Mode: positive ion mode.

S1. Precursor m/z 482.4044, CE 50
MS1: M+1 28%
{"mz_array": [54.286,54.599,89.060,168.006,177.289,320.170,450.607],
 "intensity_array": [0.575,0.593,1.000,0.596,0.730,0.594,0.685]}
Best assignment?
Best ion formula, uncertain: C25H56NO7+. A better scan would help confirm this. Much of the strong signal is not assigned to this ion. tR 6.1 min.

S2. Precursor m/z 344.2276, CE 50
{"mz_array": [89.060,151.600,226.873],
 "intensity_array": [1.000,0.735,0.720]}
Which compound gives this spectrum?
Best ion formula, uncertain: C14H34NO8+. A better scan would help confirm this. Much of the strong signal is not assigned to this ion. tR 6.1 min.

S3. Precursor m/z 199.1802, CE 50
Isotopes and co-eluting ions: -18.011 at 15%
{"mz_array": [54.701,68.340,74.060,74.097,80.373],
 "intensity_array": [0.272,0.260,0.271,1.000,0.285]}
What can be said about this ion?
Ion C11H23N2O+, likely [M+H]+ of C11H22N2O; structure open. A better scan would help confirm this. tR 6.1 min.
Fragment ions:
74.060 C3H8NO+
74.097 C4H12N+
Possible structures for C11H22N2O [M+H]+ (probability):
3-cyclohexyl-1,1-diethylurea, CCN(CC)C(=O)NC1CCCCC1 (34%)
none of these (66%)

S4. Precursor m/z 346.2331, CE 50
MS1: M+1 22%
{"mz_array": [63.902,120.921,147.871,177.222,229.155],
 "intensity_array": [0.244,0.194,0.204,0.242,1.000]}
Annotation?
Ion formula C16H32N3O5+; adduct and structure open. A better scan would help confirm this. tR 6.1 min.
Fragment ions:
229.155 C11H21N2O3+

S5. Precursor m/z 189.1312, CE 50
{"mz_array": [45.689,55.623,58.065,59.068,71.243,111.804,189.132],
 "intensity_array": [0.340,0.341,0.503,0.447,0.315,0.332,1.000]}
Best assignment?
Ion formula C9H18NO3+; adduct and structure open. The selected precursor is its M+1 isotope peak. The spectrum may be mixed. tR 6.1 min.

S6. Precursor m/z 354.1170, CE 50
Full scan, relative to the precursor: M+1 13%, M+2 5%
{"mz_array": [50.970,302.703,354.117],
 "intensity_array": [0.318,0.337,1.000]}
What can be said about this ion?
Ion formula C12H21KN5O5+; adduct and structure open. Another ion of the same compound would help confirm this. tR 6.1 min.

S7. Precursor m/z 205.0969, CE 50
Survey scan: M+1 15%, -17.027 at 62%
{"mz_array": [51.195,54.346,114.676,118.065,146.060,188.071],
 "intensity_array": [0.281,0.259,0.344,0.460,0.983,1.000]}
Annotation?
[M+H]+ of C11H12N2O2, probably Tryptophan, NC(Cc1c[nH]c2ccccc12)C(=O)O. tR 6.1 min.
Fragment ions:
118.065 C8H8N+ from *c1c[nH]c2ccccc12
146.060 C9H8NO+
188.071 C11H10NO2+
Possible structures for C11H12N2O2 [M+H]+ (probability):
Tryptophan, NC(Cc1c[nH]c2ccccc12)C(=O)O (72%)
none of these (28%)

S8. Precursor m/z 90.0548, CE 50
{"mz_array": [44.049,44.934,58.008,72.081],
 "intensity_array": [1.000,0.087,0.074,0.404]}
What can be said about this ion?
Ion C3H8NO2+, likely [M+H]+ of C3H7NO2; structure open. A better scan would help confirm this. tR 6.1 min.
Fragment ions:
44.049 C2H6N+
Possible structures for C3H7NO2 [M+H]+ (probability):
Alanine, CC(N)C(=O)O (30%)
beta-Alanine, NCCC(=O)O (3%)
Sarcosine, CNCC(=O)O (3%)
none of these (64%)

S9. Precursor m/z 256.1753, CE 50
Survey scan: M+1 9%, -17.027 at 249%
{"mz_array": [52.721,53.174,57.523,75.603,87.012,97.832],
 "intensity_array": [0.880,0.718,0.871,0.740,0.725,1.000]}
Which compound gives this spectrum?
Ion formula C10H26NO6+; adduct and structure open. Another ion of the same compound would help confirm this. Much of the strong signal is not assigned to this ion. tR 6.1 min.

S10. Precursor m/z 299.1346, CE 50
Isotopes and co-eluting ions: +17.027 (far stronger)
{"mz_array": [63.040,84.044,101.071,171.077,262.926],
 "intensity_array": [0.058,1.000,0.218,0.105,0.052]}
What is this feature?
Ion C12H19N4O5+, likely [M+H]+ of C12H18N4O5; structure open. tR 6.1 min.
Fragment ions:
84.044 C4H6NO+
101.071 C4H9N2O+
171.077 C7H11N2O3+
Possible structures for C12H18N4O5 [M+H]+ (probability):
CC(=O)NC(CCC(N)=O)C(=O)NC1CCC(=O)NC1=O (in silico) (16%)
CC(=O)NC(CCC(N)=O)C(=O)NC(=O)C1CCC(=O)N1 (in silico) (3%)
none of these (81%)

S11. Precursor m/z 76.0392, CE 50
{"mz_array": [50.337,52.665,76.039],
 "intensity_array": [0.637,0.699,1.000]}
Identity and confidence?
Ion formula C2H6NO2+; adduct and structure open. A better scan would help confirm this. Much of the strong signal is not assigned to this ion. tR 6.1 min.

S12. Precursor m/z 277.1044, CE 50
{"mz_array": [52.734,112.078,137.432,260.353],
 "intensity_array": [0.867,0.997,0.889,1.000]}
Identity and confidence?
Best ion formula, uncertain: C10H22KO6+. Another ion of the same compound would help confirm this. Much of the strong signal is not assigned to this ion. tR 6.1 min.

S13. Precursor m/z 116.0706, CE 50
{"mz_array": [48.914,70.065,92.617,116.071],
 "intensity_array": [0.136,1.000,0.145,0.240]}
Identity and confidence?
Ion formula C5H10NO2+; adduct and structure open. A better scan would help confirm this. tR 6.1 min.
Fragment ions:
70.065 C4H8N+
116.071 C5H10NO2+ (precursor)
Possible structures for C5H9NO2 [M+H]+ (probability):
Proline, O=C(O)C1CCCN1 (33%)
none of these (67%)

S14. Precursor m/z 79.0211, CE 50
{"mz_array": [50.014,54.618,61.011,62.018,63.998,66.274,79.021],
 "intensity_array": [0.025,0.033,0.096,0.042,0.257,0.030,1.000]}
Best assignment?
[M+H]+ of C2H6OS: Dimethyl sulfoxide, C[S+](C)[O-]. tR 6.1 min.
Fragment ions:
61.011 C2H5S+
79.021 C2H7OS+ (precursor)
Possible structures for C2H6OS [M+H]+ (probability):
Dimethyl sulfoxide, C[S+](C)[O-] (90%)
none of these (10%)

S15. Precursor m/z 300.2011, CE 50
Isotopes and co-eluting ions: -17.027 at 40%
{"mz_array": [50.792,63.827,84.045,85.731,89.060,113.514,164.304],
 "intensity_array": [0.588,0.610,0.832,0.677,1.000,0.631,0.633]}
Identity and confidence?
Best ion formula, uncertain: C12H30NO7+. A better scan would help confirm this. Much of the strong signal is not assigned to this ion. tR 6.1 min.

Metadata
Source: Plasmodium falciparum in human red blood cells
Acquired on: Thermo Orbitrap Exploris 240
Health: infected
Material: red blood cells
Strain: PfD7-GFP
Dose: 41 µM
Time: 8 h
Sample: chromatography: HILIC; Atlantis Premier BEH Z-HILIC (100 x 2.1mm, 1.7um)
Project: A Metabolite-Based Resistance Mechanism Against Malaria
